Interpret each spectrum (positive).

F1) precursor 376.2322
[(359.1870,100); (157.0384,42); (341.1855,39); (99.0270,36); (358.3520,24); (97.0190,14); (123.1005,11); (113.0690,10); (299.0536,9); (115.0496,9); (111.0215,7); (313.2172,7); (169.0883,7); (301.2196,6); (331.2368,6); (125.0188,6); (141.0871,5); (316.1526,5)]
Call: Tentative composition C18H34NO7+. This ion alone may not settle the call. Much of the strong signal is not assigned to this ion. It comes off at 3.0 min.

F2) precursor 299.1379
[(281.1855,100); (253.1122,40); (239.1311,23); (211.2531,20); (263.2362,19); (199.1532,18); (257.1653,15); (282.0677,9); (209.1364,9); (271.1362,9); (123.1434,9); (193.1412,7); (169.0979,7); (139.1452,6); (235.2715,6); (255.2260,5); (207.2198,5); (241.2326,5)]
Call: Tentative composition C17H19N2O3+. This scan alone may not settle the call. It comes off at 3.1 min.

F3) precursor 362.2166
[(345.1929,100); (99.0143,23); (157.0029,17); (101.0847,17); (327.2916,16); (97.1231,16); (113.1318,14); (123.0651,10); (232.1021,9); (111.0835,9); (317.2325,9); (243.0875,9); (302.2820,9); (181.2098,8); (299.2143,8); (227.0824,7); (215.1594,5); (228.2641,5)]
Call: The ion is C17H32NO7+. This scan alone may not settle the call. It comes off at 3.1 min.

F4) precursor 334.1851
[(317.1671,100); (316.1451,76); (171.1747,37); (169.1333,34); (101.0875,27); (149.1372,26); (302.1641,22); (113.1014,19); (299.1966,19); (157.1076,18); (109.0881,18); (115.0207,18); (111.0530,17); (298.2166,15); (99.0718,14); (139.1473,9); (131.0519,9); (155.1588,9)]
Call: The ion is C15H28NO7+. This scan alone may not settle the call. Much of the strong signal is not assigned to this ion. It comes off at 2.4 min.

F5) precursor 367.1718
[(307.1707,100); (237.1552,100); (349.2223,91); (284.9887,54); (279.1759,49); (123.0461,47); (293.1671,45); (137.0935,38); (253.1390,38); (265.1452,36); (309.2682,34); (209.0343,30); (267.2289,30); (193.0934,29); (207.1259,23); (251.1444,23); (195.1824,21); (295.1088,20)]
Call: Tentative composition C17H28NaO7+. This scan alone may not settle the call. Much of the strong signal is not assigned to this ion. It comes off at 2.8 min.

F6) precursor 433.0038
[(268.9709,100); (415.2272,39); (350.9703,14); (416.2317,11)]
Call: Likely salt cluster ion: C10H15O10Na6+. This scan alone may not settle the call. Confidence 0.85. It comes off at 2.7 min.

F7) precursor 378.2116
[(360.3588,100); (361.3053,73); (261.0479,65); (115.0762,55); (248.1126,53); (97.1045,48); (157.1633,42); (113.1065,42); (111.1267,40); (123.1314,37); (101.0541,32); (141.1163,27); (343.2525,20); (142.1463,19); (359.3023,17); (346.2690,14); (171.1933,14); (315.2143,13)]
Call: By mass alone: 113.1065 C6H13N2+. It comes off at 2.5 min.

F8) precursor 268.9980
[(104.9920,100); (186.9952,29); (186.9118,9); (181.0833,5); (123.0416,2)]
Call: Tentative composition C10H7Cl2N4O+. This scan alone may not settle the call. Much of the strong signal is not assigned to this ion. It comes off at 2.7 min.

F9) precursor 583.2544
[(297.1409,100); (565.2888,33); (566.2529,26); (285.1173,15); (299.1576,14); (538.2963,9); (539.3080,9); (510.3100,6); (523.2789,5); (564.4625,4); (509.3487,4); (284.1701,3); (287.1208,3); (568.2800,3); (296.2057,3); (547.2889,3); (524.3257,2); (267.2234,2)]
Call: Tentative composition C33H35N4O6+. This scan alone may not settle the call. It comes off at 2.3 min.

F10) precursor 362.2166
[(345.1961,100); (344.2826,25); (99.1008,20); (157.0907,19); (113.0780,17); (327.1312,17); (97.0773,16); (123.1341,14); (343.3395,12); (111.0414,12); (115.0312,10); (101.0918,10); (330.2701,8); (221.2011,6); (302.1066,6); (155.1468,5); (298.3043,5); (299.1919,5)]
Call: The ion is C17H32NO7+. This scan alone may not settle the call. Much of the strong signal is not assigned to this ion. It comes off at 2.4 min.

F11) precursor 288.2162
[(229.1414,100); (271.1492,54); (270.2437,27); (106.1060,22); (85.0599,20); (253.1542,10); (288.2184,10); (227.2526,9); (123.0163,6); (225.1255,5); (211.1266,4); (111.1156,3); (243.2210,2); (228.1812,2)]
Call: Tentative composition C15H30NO4+. This scan alone may not settle the call. Much of the strong signal is not assigned to this ion. It comes off at 3.0 min.

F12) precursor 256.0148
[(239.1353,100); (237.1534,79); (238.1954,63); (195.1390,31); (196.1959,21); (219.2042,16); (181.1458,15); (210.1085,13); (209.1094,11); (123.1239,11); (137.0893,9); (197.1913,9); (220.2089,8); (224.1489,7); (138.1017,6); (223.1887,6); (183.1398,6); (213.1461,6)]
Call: Tentative composition C9H8Cl2N5+. Much of the strong signal is not assigned to this ion. It comes off at 2.8 min.

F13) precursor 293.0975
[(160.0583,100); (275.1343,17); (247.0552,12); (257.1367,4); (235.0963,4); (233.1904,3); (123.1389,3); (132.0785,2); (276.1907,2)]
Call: Tentative composition C10H17N2O8+. It comes off at 2.2 min.

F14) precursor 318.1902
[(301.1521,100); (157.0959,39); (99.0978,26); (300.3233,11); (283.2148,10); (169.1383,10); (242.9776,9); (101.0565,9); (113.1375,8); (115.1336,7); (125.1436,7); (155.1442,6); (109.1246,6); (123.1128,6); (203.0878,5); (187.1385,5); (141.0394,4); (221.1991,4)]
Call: The ion is C15H28NO6+. This scan alone may not settle the call. It comes off at 2.4 min.

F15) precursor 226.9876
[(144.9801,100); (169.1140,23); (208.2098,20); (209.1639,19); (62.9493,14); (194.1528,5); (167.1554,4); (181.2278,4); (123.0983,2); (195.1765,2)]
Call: Likely salt cluster ion: C4H7O5Na4+. This scan alone may not settle the call. Confidence 0.95. It comes off at 2.7 min.

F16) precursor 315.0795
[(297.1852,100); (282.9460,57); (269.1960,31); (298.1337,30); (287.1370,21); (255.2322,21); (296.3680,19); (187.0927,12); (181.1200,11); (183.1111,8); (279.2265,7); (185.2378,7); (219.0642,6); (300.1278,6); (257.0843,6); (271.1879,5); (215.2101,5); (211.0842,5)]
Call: Tentative composition C10H16N2NaO8+. This ion alone may not settle the call. Much of the strong signal is not assigned to this ion. It comes off at 2.3 min.

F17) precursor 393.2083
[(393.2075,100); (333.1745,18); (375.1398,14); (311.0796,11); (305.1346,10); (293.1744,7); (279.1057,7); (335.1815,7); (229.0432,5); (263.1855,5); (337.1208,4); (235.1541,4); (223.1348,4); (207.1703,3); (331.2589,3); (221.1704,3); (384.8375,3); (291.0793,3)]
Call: Tentative composition C16H34NaO9+. This ion alone may not settle the call. It comes off at 2.6 min.

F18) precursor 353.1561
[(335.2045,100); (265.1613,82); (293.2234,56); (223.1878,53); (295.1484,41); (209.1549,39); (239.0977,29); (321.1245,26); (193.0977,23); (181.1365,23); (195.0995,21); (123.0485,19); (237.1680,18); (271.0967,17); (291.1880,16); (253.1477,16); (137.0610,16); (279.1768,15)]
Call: Tentative composition C16H26NaO7+. Much of the strong signal is not assigned to this ion. It comes off at 2.8 min.

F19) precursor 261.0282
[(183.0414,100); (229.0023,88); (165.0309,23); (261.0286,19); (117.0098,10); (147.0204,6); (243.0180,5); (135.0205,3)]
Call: Likely calcium adduct ion: CaC8H13O7+. Confidence 0.67. It comes off at 2.4 min.

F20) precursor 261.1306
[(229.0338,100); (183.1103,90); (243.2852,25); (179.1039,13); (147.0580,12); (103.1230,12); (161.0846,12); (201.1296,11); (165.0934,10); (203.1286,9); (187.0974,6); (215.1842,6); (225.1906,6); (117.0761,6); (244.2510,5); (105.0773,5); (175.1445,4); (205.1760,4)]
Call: Tentative composition C10H22NaO6+. This ion alone may not settle the call. Much of the strong signal is not assigned to this ion. It comes off at 2.7 min.

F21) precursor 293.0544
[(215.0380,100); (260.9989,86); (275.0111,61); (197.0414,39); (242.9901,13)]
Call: Likely inorganic or metal-containing ion. This scan alone may not settle the call. Confidence 0.78. It comes off at 2.4 min.

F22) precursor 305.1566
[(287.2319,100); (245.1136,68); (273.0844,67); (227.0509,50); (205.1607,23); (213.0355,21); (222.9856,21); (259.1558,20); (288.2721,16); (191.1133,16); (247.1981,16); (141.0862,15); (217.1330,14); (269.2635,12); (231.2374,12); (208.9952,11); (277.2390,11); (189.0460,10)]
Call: Tentative composition C12H26NaO7+. This ion alone may not settle the call. Much of the strong signal is not assigned to this ion. It comes off at 2.6 min.

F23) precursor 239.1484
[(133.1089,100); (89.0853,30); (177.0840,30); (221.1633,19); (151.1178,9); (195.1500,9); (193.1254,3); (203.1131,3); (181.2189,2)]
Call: The ion is C10H23O6+. This scan alone may not settle the call. Much of the strong signal is not assigned to this ion. It comes off at 2.5 min.

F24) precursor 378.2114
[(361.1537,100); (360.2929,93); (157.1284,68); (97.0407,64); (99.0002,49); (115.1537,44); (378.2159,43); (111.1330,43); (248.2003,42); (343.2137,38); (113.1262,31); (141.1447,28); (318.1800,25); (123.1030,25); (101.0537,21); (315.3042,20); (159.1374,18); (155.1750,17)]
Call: Tentative composition C17H32NO8+. This scan alone may not settle the call. Much of the strong signal is not assigned to this ion. It comes off at 3.0 min.

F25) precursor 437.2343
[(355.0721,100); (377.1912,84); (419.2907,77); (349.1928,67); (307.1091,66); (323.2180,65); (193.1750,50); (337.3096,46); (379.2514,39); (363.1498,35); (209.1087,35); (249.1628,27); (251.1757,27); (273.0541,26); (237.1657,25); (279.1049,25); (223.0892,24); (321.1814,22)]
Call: The ion is C18H38NaO10+. This ion alone may not settle the call. It comes off at 2.6 min.

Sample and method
Mass spectrometer: LTQ Velos ETD
Study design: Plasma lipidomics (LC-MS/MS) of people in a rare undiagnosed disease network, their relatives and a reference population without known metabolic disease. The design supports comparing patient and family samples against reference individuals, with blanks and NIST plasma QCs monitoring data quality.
Run type: pooled QC
Method: LC-MS/MS lipidomics positive mode
Project: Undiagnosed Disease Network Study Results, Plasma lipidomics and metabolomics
